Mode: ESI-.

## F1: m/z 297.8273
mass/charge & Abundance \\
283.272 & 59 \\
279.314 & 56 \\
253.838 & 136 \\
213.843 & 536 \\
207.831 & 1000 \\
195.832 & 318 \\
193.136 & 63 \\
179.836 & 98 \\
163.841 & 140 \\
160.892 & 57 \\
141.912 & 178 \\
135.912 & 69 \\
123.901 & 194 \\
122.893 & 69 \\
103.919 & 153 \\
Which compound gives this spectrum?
Reads as inorganic or metal-containing ion. Observed at 12 s. Energy setting: 25.

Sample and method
Organism: Homo sapiens
Instrument: Thermo Q Exactive Orbitrap
Preparation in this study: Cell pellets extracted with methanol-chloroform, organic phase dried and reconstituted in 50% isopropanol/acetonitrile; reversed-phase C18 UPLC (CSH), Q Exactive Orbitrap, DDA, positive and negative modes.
Sample: extract: methanol-chloroform lipid extraction; method: negative ion mode; medium: DMEM with 10% fetal bovine serum; strain: RCC4; material: renal cancer cells; genotype: STBD1 knockdown (shSTBD1)
Dataset: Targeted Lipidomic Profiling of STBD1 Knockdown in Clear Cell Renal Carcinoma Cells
